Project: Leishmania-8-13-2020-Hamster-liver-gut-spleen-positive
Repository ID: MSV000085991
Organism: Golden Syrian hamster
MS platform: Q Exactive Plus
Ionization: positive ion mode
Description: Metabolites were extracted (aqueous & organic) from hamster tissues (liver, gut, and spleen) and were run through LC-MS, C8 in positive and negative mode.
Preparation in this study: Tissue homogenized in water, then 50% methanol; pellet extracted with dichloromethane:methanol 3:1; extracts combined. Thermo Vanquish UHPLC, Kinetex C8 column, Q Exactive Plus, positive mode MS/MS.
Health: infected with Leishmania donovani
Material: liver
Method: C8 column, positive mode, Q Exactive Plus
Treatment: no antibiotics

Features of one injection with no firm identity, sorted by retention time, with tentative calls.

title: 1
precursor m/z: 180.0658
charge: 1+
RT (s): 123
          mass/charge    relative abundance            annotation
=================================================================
              53.0393                     2
              56.9655                     1
              72.0813                     2
              84.0812                     3
              86.0968                     4
              95.0494                     4 C6H7O+ (C3H3NO2 lost)
             103.0544                     2
             105.0337                   100 C7H5O+ (C2H5NO2 lost)
             120.0808                    36
             121.0648                     2
             125.0347                     1
             129.1021                     2
             130.0864                     1
             135.0663                     2
             147.1124                     1
             149.0461                     1
             151.0611                     1
             180.0640                     1           precursor
Tentatively Hippuric acid, O=C(O)CNC(=O)c1ccccc1 (C9H9NO3, [M+H]+).
Possible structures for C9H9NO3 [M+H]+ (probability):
  Hippuric acid, O=C(O)CNC(=O)c1ccccc1 0.64
  something else 0.36

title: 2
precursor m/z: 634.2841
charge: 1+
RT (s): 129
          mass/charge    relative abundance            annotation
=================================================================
              56.0502                     3
              60.0451                     4
              70.0657                    10              C4H8N+
              72.0814                     2
              74.0606                     7             C3H8NO+
              83.0608                     4
              84.0449                     3
              84.0812                     5             C5H10N+
              86.0969                     2
              93.0451                     2
              95.0607                     4
             102.0553                     2
             103.0544                     3
             110.0715                    56             C5H8N3+
             112.0395                     1
             120.0809                   100             C8H10N+
             129.1023                     3
             130.0862                     2
             139.0865                     1
             156.0766                    49          C6H10N3O2+
             167.0929                     1
             185.0920                     5          C8H13N2O3+
             186.0912                     2
             195.0879                     2
             196.0718                     1
             231.1125                     6         C13H15N2O2+
             239.1133                     4
             257.1240                    10
             259.1072                     4
             358.1713                     3
             360.1547                     4
             378.1655                     2
             461.2027                     6
             598.2613                     2
             616.2718                     3
             634.2812                    32           precursor
C28H40N7O10+; most likely C28H39N7O10 as [M+H]+. No structure assigned.
Possible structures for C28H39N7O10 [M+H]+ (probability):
  CC(=O)NC(CO)C(=O)NC(Cc1ccccc1)C(=O)NC(C(=O)NC(C(=O)NC(Cc1cnc[nH]1)C(=O)O)C(C)O)C(C)O (in silico) 0.17
  something else 0.83

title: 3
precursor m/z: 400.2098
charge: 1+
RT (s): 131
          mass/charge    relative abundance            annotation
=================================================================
              55.0550                     6               C4H7+
              56.0501                     3
              60.0451                     2
              60.0815                    13             C3H10N+
              69.0705                     2
              70.0657                    26              C4H8N+
              71.0735                     4
              72.0813                    12             C4H10N+
              74.0606                     2
              79.0547                     2
              83.0860                     1
              84.0449                     6             C4H6NO+
              84.0812                    19             C5H10N+
              86.0969                    62             C5H12N+
              88.0399                     1
              90.0553                     2
              97.1015                     3
              98.9846                     2
             102.0552                     2
             104.1073                    97            C5H14NO+
             107.0859                     1
             110.0714                     6
             112.0873                     2
             115.0865                     2
             116.0709                     2
             120.0808                     8             C8H10N+
             124.9999                    25            C2H6O4P+
             125.0961                     2
             127.0867                     1
             129.1022                    10
             130.0501                     1
             184.0733                   100          C5H15NO4P+
             217.1433                     5           C11H21O4+
             280.0871                     1
             382.1984                     9 C16H33NO7P+ (H2O lost)
             400.2085                    57           precursor
A weak lead: LPC 8:0;O, C16H34NO8P, [M+H]+.

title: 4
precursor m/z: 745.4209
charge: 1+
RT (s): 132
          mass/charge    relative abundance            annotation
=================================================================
              55.0549                     2
              56.0502                     5              C3H6N+
              60.0450                     5             C2H6NO+
              69.0704                     6               C5H9+
              70.0657                    67              C4H8N+
              71.0691                     2
              72.0813                    12             C4H10N+
              74.0606                     4             C3H8NO+
              84.0448                    20             C4H6NO+
              84.0812                    21             C5H10N+
              86.0968                   100             C5H12N+
              88.0397                     2
              95.0607                     2
              98.0603                     2
             101.0713                     2
             102.0552                    11            C4H8NO2+
             110.0714                     5             C5H8N3+
             112.0871                    12            C5H10N3+
             113.0711                     3
             115.0867                    14           C5H11N2O+
             129.0659                     2
             129.1022                    12           C6H13N2O+
             130.0499                     7            C5H8NO3+
             136.0758                     2
             147.0763                     6          C5H11N2O3+
             169.1335                     2
             170.0445                     2
             173.1284                     3
             197.1283                     3
             201.1234                     2
             211.1553                     7          C10H19N4O+
             225.1228                     7
             248.1232                     3
             253.1654                    17
             399.2341                     5
             745.4192                    38           precursor
Best ion formula, uncertain: C31H57N10O11+.

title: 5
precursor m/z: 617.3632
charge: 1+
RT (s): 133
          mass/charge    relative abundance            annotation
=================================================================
              55.0550                     1
              56.0501                     1
              60.0451                     6             C2H6NO+
              69.0705                     6               C5H9+
              70.0657                    39              C4H8N+
              71.0496                     1
              72.0813                    12             C4H10N+
              84.0448                     2
              84.0812                     4             C5H10N+
              86.0969                   100             C5H12N+
              95.0608                     2
             102.0553                     2
             110.0716                     2
             112.0872                    14            C5H10N3+
             113.0712                     3
             115.0868                    12           C5H11N2O+
             129.1022                     2
             155.1180                     1
             157.1085                     2
             169.1333                     1
             173.1283                     3
             192.1496                     1
             197.1286                     3
             211.1555                     7          C10H19N4O+
             225.1231                     7         C11H17N2O3+
             253.1655                    13
             257.1600                     2
             358.2068                     1
             371.2392                     2
             399.2344                     6
             417.2447                     2
             470.3081                     1
             498.3034                     2
             516.3156                     1
             555.3605                     1
             617.3605                    81           precursor
C26H49N8O9+; most likely C26H48N8O9 as [M+H]+. No structure assigned. Likely class: Carboxylic acids and derivatives.

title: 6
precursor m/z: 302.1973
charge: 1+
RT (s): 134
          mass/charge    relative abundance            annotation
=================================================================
              55.0549                     5               C4H7+
              57.0343                     2
              60.0815                    10             C3H10N+
              70.0657                     8              C4H8N+
              72.0813                    12             C4H10N+
              74.0606                     1
              79.0548                     5               C6H7+
              81.0704                    96               C6H9+
              84.0447                     2
              84.0812                     5             C5H10N+
              85.0288                    15             C4H5O2+
              86.0968                    16             C5H12N+
              99.0807                    82             C6H11O+
             110.0715                     1
             114.0552                     1
             116.0707                     2
             120.0809                     3
             129.1021                     2
             132.0808                     3
             132.1020                     2
             141.0912                     2
             143.1179                     6
             144.0804                     1
             144.1018                     4
             145.0495                     3
             159.0914                     6
             159.1019                     3
             170.0599                     1
             171.1126                     5
             199.1805                     2
             203.1390                     1
             227.1755                     2
             243.1224                     8 C12H19O5+ (C3H9N lost)
             285.1225                     4
             302.1956                   100           precursor
C15H28NO5+; most likely C15H27NO5 as [M+H]+. No structure assigned.
Possible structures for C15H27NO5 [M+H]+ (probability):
  CC1CCCC(CC(=O)OC(CC(=O)[O-])C[N+](C)(C)C)O1 (in silico) 0.12
  something else 0.88

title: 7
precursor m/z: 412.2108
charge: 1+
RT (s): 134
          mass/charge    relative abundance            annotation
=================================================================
              60.0814                     6             C3H10N+
              67.0548                     3
              70.0657                     4
              71.0735                     2
              72.0813                     2
              84.0812                     2
              86.0968                    32             C5H12N+
              98.9844                     2
             104.1072                     3
             109.1014                     3
             110.0714                     1
             120.0808                     1
             124.9999                    20            C2H6O4P+
             129.1022                     1
             184.0732                   100          C5H15NO4P+
             394.1981                     1
             412.2088                    10           precursor
A weak lead: LPC 9:1;O, C17H34NO8P, [M+H]+.

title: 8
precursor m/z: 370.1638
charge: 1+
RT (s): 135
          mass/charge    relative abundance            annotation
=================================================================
              55.0549                     4
              57.0342                     7              C3H5O+
              59.0499                     2
              60.0450                     3
              62.0607                     4             C2H8NO+
              67.0548                    42               C5H7+
              69.0705                     2
              70.0657                    14              C4H8N+
              72.0814                     4             C4H10N+
              81.0704                     5               C6H9+
              83.0860                     4
              84.0449                     3
              84.0812                    10             C5H10N+
              86.0969                    21             C5H12N+
              91.0546                     3
              93.0701                     2
              95.0860                     3
              98.9845                     2
             109.1014                    47              C8H13+
             110.0715                    13
             111.0809                     2
             119.0857                     3
             120.0808                     4
             129.1023                     5
             136.0758                     2
             137.0961                     2
             155.1066                     7            C9H15O2+
             156.0767                     6
             173.1171                    15            C9H17O3+
             180.1385                     2
             198.1489                     4
             229.1431                   100           C12H21O4+
             309.1087                     6
             334.1406                     4 C14H25NO6P+ (2 H2O lost)
             352.1513                    15 C14H27NO7P+ (H2O lost)
             370.1605                     2           precursor
A weak lead: LPE 9:1;O, C14H28NO8P, [M+H]+.
